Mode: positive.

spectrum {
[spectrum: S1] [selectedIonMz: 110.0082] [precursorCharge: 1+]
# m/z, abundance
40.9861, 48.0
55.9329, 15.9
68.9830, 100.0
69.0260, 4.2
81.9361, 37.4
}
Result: Likely inorganic or metal-containing ion. Eluted at 25 s.

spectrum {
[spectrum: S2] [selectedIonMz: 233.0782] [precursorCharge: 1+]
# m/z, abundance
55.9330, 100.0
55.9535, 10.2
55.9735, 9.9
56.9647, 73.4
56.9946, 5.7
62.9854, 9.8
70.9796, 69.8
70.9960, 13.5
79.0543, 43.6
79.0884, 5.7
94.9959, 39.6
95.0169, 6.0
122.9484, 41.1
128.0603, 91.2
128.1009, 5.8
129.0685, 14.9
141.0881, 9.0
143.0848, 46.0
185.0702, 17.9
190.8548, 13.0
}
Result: By mass alone: 143.0848 C11H11+, 79.0543 C6H7+. Eluted at 37 s.

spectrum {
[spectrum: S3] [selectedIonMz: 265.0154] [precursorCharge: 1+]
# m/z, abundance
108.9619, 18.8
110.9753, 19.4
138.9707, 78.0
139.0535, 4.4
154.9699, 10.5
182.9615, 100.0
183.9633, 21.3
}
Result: Likely inorganic or metal-containing ion. Eluted at 26 s.

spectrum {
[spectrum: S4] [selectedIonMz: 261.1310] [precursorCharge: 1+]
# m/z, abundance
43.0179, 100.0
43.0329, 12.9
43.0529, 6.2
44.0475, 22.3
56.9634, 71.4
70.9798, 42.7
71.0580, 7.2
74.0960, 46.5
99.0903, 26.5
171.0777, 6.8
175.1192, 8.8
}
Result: Ion formula C10H22NaO6+; adduct and structure open. Another ion of the same compound would help confirm this. Much of the strong signal is not assigned to this ion. Eluted at 40 s.

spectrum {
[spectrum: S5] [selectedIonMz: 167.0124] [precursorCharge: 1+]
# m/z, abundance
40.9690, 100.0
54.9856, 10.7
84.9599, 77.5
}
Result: Likely inorganic or metal-containing ion. Eluted at 4 s.

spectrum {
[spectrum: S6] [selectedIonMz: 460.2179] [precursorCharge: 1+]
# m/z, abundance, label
72.0798, 5.8, 
73.0277, 25.4, C3H5O2+
83.0118, 17.1, C4H3O2+
91.0521, 11.8, 
101.0230, 9.2, C4H5O3+
107.0498, 6.8, C7H7O+
107.0828, 9.0, 
109.0645, 43.3, C7H9O+
115.0394, 6.2, C5H7O3+
119.0838, 5.0, 
121.0638, 8.5, C8H9O+
121.1001, 6.7, C9H13+
129.0690, 20.2, C10H9+
131.0855, 7.5, C10H11+
133.1003, 47.0, C10H13+
140.0668, 9.0, 
142.0780, 9.5, 
143.0845, 38.5, C11H11+
145.1004, 27.4, C11H13+
146.1053, 9.0, 
147.1145, 14.6, 
157.0984, 16.4, 
161.0951, 69.9, C11H13O+
162.0618, 8.3, 
163.1112, 14.3, C11H15O+
171.0795, 100.0, C12H11O+
173.0963, 12.2, C12H13O+
177.1255, 4.3, 
183.1152, 7.6, C14H15+
189.0908, 88.1, C12H13O2+
201.1258, 10.6, C14H17O+
202.0938, 5.9, 
219.0990, 19.2, 
221.1143, 8.1, 
245.1191, 10.2, C18H15N+•
263.1273, 10.3, C15H19O4+
}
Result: C21H34NO10+; most likely C21H30O10 as [M+NH4]+. No structure assigned. Eluted at 49 s.

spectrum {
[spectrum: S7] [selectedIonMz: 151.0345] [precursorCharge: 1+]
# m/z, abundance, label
66.0186, 47.1, 
68.9820, 30.1, 
110.0085, 100.0, CH4NO5+ loss of C2H3N
}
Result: Ion formula probably C3H7N2O5+. Another ion of the same compound would help confirm this. Eluted at 25 s.

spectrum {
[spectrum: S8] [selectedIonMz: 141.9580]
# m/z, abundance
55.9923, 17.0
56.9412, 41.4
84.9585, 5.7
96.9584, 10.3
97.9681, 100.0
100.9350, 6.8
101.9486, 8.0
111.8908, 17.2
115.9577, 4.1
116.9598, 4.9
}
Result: Likely inorganic or metal-containing ion. Eluted at 19 s.

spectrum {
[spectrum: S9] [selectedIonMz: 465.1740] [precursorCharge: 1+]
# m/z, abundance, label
41.0367, 14.0, 
43.0169, 15.7, C2H3O+
44.0197, 17.8, 
45.0336, 28.0, C2H5O+
55.0552, 20.0, C4H7+
58.0364, 23.4, 
69.0319, 20.3, C2H6NaO+
73.0280, 9.0, C3H5O2+
82.9982, 27.3, H3O5+
85.0276, 36.3, C4H5O2+
92.0589, 54.6, 
97.0285, 100.0, C5H5O2+
98.9733, 12.9, 
107.0497, 14.8, C7H7O+
109.0659, 17.3, 
139.0031, 16.0, 
140.9839, 24.0, 
141.0173, 24.2, C6H5O4+
144.9792, 11.1, 
146.0527, 18.0, 
147.0772, 10.5, C8H12NaO+
158.9952, 14.8, 
173.0953, 20.6, C12H13O+
175.1079, 28.8, C10H16NaO+
185.0473, 26.4, 
201.0064, 27.2, 
202.0060, 12.8, 
203.0500, 49.5, 
219.0987, 16.3, C11H16NaO3+
241.1188, 23.5, C14H18NaO2+
257.0877, 25.0, C8H17O9+
301.1094, 27.6, 
302.0242, 14.5, 
310.0679, 24.5, C14H14O8+•
341.0248, 9.6, 
374.8752, 25.1, 
}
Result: Ion formula probably C21H30NaO10+. This scan alone may not settle the call. Eluted at 51 s.

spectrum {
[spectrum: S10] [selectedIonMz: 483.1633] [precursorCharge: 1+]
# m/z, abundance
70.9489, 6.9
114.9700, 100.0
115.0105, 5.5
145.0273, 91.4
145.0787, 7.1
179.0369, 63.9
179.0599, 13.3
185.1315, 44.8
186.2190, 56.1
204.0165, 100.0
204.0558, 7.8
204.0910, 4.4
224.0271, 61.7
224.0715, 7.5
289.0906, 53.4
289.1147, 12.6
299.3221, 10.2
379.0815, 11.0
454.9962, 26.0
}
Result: Ion formula C21H32KO10+; adduct and structure open. Another ion of the same compound would help confirm this. Eluted at 58 s.

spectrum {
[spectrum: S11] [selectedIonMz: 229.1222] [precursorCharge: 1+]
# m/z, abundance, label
56.9423, 32.6, 
59.0491, 21.8, C3H7O+
72.9364, 28.5, 
96.9987, 40.5, 
101.8679, 4.6, 
109.0409, 29.7, 
113.1063, 22.5, 
133.0612, 11.0, 
137.0429, 39.4, 
138.9972, 34.3, 
143.0859, 58.5, C11H11+ loss of C4H6O2
148.9061, 20.5, 
155.0562, 14.0, 
155.0838, 27.2, 
156.0393, 4.5, 
156.0924, 62.9, C12H12+•
159.1175, 38.8, C12H15+ loss of C3H2O2
165.0689, 27.4, C13H9+ loss of C2H8O2
167.0859, 39.6, C13H11+ loss of C2H6O2
168.0918, 98.8, C13H12+•
168.1389, 4.9, 
168.2047, 5.8, 
183.1152, 100.0, C14H15+ loss of CH2O2
183.1743, 6.1, 
193.1008, 24.1, C15H13+ loss of 2 H2O
193.1292, 4.2, 
196.0847, 14.6, 
199.1109, 19.7, C14H15O+ loss of CH2O
201.1298, 5.1, 
}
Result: C15H17O2+; most likely C15H16O2 as [M+H]+. No structure assigned. Eluted at 55 s.
Candidates for C15H16O2 [M+H]+, with the chance of each: Chamazulenecarboxylic acid, Cc1ccc(C(C)C(=O)O)cc2c(C)ccc1-2: 0.07 | C=C1C(=O)OC2C3=C(C)C=CC3=C(C)CCC12: 0.04 | none of these: 0.89

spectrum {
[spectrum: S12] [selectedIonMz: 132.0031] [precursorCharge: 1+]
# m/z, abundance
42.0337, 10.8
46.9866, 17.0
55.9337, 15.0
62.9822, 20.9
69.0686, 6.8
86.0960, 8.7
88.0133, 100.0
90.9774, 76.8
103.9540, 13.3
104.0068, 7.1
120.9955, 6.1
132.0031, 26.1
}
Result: Reads as salt cluster ion (C3H4NO2Na2+). This scan alone may not settle the call. Eluted at 22 s.

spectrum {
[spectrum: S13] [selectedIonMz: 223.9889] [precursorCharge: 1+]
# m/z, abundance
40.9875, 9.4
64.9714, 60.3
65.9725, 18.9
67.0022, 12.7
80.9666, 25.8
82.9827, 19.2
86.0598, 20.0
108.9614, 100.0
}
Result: Likely inorganic or metal-containing ion. Eluted at 26 s.

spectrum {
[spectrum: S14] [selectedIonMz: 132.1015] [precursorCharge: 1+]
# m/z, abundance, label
41.0379, 37.6, C3H5+ loss of C3H9NO2
43.0182, 7.7, C2H3O+ loss of C4H11NO
43.0541, 19.6, C3H7+ loss of C3H7NO2
44.0490, 62.8, C2H6N+ loss of C4H8O2
55.0532, 6.1, C4H7+ loss of C2H7NO2
57.0336, 7.2, C3H5O+ loss of C3H9NO
58.0644, 15.0, C3H8N+ loss of C3H6O2
69.0696, 43.3, C5H9+ loss of CH5NO2
86.0586, 6.9, 
86.0966, 100.0, C5H12N+ loss of CH2O2
89.9054, 4.4, 
}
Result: [M+H]+ of C6H13NO2; a weak lead is Leucine, CC(C)CC(N)C(=O)O or something close to it. Class: Carboxylic acids and derivatives. Eluted at 34 s.
Candidates for C6H13NO2 [M+H]+, with the chance of each: Leucine, CC(C)CC(N)C(=O)O: 0.62 | Isoleucine, CCC(C)C(N)C(=O)O: 0.13 | none of these: 0.25

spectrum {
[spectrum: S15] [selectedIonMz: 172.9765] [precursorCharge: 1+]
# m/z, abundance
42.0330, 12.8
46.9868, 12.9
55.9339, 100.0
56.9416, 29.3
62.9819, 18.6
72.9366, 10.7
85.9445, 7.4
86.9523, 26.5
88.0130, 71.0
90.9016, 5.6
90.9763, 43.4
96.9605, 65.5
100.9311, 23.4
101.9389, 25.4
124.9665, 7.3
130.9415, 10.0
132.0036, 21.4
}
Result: Likely inorganic or metal-containing ion. Eluted at 3 s.

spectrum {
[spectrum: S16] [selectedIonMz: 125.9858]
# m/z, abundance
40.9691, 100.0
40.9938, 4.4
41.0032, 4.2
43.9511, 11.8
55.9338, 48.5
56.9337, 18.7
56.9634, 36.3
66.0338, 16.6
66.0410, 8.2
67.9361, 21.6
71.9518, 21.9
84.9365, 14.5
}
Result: Likely inorganic or metal-containing ion. Eluted at 6 s.

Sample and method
Species: Thapsia garganica
Preparation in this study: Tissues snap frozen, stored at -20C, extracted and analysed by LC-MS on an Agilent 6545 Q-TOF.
Dataset: Thapsia Chemical Defense
MassIVE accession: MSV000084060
